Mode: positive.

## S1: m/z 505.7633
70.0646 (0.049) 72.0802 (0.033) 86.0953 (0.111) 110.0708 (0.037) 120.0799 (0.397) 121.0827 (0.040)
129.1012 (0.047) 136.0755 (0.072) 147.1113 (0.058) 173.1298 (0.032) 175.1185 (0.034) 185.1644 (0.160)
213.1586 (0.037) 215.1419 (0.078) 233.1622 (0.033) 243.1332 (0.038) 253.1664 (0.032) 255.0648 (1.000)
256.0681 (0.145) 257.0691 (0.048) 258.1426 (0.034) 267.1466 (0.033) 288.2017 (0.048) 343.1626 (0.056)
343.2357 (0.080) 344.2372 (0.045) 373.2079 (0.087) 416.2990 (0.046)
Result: Fragments with one fitting formula: 136.0755 C8H10NO+, 120.0799 C8H10N+. Possible markers: 120.0799 (phenylalanine immonium). No formula scored well. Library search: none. Eluted at 3.3 min.

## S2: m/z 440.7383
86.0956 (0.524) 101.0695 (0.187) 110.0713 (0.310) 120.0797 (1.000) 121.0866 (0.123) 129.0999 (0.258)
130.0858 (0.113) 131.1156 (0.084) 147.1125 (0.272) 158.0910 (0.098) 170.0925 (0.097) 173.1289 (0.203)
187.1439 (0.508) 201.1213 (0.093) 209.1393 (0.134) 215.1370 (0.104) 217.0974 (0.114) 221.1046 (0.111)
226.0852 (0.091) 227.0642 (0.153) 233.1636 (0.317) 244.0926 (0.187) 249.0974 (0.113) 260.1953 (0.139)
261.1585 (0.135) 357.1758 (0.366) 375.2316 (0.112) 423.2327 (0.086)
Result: Fragments with one fitting formula: 147.1125 C6H15N2O2+, 130.0858 C6H12NO2+, 110.0713 C5H8N3+. Possible markers: 110.0713 (histidine immonium). No formula scored well. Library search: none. Eluted at 3.3 min.

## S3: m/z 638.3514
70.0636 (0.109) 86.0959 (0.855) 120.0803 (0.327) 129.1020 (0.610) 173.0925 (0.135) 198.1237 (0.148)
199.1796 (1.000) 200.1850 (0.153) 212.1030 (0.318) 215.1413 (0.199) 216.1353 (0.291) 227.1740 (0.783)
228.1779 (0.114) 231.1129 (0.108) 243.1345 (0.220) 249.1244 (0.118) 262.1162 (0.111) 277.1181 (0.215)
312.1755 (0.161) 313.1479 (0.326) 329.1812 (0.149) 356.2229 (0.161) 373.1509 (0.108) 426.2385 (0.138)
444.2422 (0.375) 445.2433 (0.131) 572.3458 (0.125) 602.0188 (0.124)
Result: Fragments with one fitting formula: 129.1020 C6H13N2O+, 120.0803 C8H10N+, 86.0959 C5H12N+. Possible markers: 120.0803 (phenylalanine immonium), 86.0959 (leucine or isoleucine immonium). No formula scored well. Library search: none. Eluted at 3.4 min.

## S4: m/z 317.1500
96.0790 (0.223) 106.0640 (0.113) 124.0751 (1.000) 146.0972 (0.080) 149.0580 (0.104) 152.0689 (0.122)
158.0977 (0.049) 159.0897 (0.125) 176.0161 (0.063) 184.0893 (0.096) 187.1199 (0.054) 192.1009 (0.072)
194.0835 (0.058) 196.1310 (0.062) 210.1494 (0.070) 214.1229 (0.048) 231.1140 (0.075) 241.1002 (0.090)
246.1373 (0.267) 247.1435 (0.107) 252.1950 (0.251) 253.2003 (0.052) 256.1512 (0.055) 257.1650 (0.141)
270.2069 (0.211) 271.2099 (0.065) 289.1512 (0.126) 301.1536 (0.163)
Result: Best ion formula, uncertain: C17H21N2O4+. Eluted at 3.4 min.

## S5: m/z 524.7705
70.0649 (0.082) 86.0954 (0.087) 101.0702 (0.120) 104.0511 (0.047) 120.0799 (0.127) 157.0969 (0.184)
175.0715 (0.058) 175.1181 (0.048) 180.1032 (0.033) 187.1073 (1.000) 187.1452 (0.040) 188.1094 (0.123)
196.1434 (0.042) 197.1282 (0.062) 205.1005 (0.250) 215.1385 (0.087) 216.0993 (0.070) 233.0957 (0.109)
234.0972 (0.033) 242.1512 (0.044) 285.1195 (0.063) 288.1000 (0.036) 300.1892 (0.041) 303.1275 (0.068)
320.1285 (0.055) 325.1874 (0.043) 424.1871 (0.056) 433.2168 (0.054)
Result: Fragments with one fitting formula: 157.0969 C7H13N2O2+, 101.0702 C4H9N2O+, 70.0649 C4H8N+. No formula scored well. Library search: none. Eluted at 3.4 min.

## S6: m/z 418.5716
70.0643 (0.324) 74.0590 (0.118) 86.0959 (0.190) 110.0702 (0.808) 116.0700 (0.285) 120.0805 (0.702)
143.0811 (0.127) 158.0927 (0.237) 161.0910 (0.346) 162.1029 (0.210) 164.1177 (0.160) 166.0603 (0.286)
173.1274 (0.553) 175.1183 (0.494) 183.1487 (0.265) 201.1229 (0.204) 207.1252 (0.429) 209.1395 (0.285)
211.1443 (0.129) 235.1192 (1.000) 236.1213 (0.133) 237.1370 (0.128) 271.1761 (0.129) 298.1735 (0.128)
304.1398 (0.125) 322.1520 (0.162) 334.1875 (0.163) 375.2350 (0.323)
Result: Fragments with one fitting formula: 164.1177 C9H14N3+, 143.0811 C6H11N2O2+, 120.0805 C8H10N+, 116.0700 C5H10NO2+, 86.0959 C5H12N+. Possible markers: 120.0805 (phenylalanine immonium), 86.0959 (leucine or isoleucine immonium). No formula scored well. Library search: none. Eluted at 3.4 min.

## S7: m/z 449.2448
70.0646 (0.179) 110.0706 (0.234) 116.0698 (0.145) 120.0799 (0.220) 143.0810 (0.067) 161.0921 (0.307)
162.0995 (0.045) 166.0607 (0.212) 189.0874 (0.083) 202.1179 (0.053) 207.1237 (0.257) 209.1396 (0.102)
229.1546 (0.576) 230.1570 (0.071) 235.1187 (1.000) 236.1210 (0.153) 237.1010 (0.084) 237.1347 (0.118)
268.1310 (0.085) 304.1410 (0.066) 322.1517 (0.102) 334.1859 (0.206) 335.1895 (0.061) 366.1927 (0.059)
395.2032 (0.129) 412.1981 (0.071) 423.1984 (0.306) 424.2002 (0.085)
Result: Likely magnesium adduct ion: MgC17H37N4O8+. Eluted at 3.5 min.

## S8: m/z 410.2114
84.0830 (0.031) 86.0953 (0.212)[C5H12N+] 104.0526 (0.224)[C4H10NS+] 120.0803 (0.105)[C8H10N+] 122.0598 (0.029) 124.1121 (0.061)[C8H14N+]
129.1013 (0.033) 132.0456 (0.027) 135.0823 (0.026) 141.1038 (0.023) 143.1191 (0.027) 147.1148 (0.031)
153.1008 (0.029) 166.0839 (0.068) 167.0874 (0.027) 169.1347 (0.106) 170.0592 (0.026) 172.1152 (1.000)[C9H18NS+]
173.1174 (0.117) 174.1105 (0.058) 205.0997 (0.025) 217.1372 (0.946)[C10H21N2OS+] 218.1412 (0.112) 219.1339 (0.077)[C9H19N2O4+]
227.0598 (0.042) 243.0880 (0.036) 245.1383 (0.025) 279.1690 (0.067)[C15H23N2O3+]
Result: Likely formula C20H31N3O4S ([M+H]+, ion C20H32N3O4S+). Class: Polypeptides. Eluted at 3.5 min.
Structure candidates for C20H31N3O4S [M+H]+, most likely first: Met-Leu-Phe acetate salt, CSCCC(N)C(=O)NC(CC(C)C)C(=O)NC(Cc1ccccc1)C(=O)O 0.30; Met-Ile-Phe, CCC(C)C(NC(=O)C(N)CCSC)C(=O)NC(Cc1ccccc1)C(=O)O 0.10; not listed 0.60

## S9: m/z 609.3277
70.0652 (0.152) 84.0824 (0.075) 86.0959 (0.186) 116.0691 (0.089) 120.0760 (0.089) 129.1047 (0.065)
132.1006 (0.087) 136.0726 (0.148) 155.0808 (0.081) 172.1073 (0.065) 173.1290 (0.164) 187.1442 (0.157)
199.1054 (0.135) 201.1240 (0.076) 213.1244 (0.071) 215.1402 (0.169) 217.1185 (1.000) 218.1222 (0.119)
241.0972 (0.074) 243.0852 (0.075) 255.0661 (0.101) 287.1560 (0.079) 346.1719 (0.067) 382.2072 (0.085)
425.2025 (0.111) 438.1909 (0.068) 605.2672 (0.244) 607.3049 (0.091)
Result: Fragments with one fitting formula: 172.1073 C7H14N3O2+, 155.0808 C7H11N2O2+, 86.0959 C5H12N+, 70.0652 C4H8N+. Possible markers: 86.0959 (leucine or isoleucine immonium), 70.0652 (proline immonium). No formula scored well. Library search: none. Eluted at 3.5 min.

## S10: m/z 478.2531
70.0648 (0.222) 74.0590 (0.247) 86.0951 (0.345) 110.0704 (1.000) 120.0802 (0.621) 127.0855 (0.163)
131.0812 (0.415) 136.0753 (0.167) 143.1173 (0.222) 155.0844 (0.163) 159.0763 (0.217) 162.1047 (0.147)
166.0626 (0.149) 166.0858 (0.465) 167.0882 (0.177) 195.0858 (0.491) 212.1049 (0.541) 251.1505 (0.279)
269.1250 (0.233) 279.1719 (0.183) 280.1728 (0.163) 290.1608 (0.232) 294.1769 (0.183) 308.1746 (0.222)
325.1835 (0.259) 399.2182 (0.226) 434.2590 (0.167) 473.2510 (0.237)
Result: Fragments with one fitting formula: 159.0763 C6H11N2O3+, 143.1173 C7H15N2O+, 136.0753 C8H10NO+, 131.0812 C5H11N2O2+, 120.0802 C8H10N+, 110.0704 C5H8N3+, 70.0648 C4H8N+. Possible markers: 136.0753 (tyrosine immonium), 120.0802 (phenylalanine immonium), 110.0704 (histidine immonium). No formula scored well. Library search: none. Eluted at 3.6 min.

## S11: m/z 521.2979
86.0951 (0.229) 120.0798 (0.075)[C8H10N+] 136.0784 (0.055) 166.0848 (0.255)[C7H10N4O+•] 173.1277 (0.036) 180.1011 (0.130)[C10H14NO2+]
181.0509 (0.041) 181.1117 (0.052) 187.1425 (0.152) 196.0944 (0.052) 197.1258 (0.048) 199.1813 (0.319)
200.1826 (0.040) 215.1412 (0.102)[C13H17N3+•] 227.1753 (0.112)[C12H23N2O2+] 231.1116 (0.071)[C13H15N2O2+] 235.1081 (0.042)[C12H15N2O3+] 243.1346 (0.061)
244.1619 (0.048) 271.0598 (1.000) 272.0629 (0.161) 277.1176 (0.161)[C14H17N2O4+] 295.1593 (0.034) 296.1281 (0.038)
309.1792 (0.036) 324.1781 (0.031) 393.1485 (0.032) 485.1380 (0.040)
Result: Likely formula C26H40N4O7 ([M+H]+, ion C26H41N4O7+). This scan alone may not settle the call. Eluted at 3.6 min.
Structure candidates for C26H40N4O7 [M+H]+, most likely first: CCC(C)C(N)C(=O)NC(C(=O)NC(CCC(=O)O)C(=O)NC(Cc1ccccc1)C(=O)O)C(C)CC (in silico) 0.09; CCC(C)C(N)C(=O)NC(CC(C)C)C(=O)NC(CCC(=O)O)C(=O)NC(Cc1ccccc1)C(=O)O (in silico) 0.03; CCC(C)C(NC(=O)C(N)CC(C)C)C(=O)NC(CCC(=O)O)C(=O)NC(Cc1ccccc1)C(=O)O (in silico) 0.03; not listed 0.85

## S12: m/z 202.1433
86.0964 (1.000)[C5H12N+] 132.1013 (0.210)[C6H14NO2+ (C4H6O lost)] 171.1051 (0.053) 188.0380 (0.081)
Result: Likely formula C10H19NO3 ([M+H]+, ion C10H20NO3+). Class: Carboxylic acids and derivatives. Eluted at 3.7 min.
Structure candidates for C10H19NO3 [M+H]+, most likely first: C4:0 N-Acyl Leucine, CCCC(=O)NC(CC(C)C)C(=O)O 0.35; N-butyryl-isoleucine, CCCC(=O)NC(C(=O)O)C(C)CC 0.19; 3-methyl-2-(2-methylpropanoylamino)pentanoic acid, CCC(C)C(NC(=O)C(C)C)C(=O)O 0.09; 2-(butanoylamino)hexanoic acid, CCCCC(NC(=O)CCC)C(=O)O 0.03; not listed 0.34

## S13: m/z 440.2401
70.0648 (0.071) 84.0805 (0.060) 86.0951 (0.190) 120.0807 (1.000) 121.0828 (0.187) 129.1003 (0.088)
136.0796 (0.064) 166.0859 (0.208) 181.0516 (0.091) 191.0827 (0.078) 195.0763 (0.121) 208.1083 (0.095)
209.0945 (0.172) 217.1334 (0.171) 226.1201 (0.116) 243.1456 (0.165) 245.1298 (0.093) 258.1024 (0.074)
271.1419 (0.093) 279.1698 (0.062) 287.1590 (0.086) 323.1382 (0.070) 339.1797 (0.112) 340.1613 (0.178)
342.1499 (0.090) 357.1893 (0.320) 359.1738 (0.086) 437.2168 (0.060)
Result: Fragments with one fitting formula: 120.0807 C8H10N+, 84.0805 C5H10N+, 70.0648 C4H8N+. Possible markers: 120.0807 (phenylalanine immonium). No formula scored well. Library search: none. Eluted at 3.7 min.

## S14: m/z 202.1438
84.9597 (0.041) 86.0956 (1.000)[C5H12N+] 132.1013 (0.242)[C6H14NO2+ (C4H6O lost)]
Result: Likely formula C10H19NO3 ([M+H]+, ion C10H20NO3+). Class: Carboxylic acids and derivatives. Eluted at 3.7 min.

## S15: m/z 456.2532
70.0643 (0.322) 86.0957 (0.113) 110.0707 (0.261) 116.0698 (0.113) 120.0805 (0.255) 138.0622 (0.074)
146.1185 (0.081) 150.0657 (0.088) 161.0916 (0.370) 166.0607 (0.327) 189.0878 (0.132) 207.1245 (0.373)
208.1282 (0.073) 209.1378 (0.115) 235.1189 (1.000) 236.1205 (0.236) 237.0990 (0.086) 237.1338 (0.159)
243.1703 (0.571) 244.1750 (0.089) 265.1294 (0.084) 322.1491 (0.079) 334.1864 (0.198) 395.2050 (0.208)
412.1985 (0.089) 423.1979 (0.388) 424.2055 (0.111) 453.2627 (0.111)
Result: Fragments with one fitting formula: 161.0916 C6H13N2O3+, 120.0805 C8H10N+, 116.0698 C5H10NO2+, 110.0707 C5H8N3+, 86.0957 C5H12N+. Possible markers: 120.0805 (phenylalanine immonium), 110.0707 (histidine immonium). No formula scored well. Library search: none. Eluted at 3.8 min.

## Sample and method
Sample origin: Acinonyx jubatus
Mass spectrometer: maXis
Material: feces
Health: healthy
Study: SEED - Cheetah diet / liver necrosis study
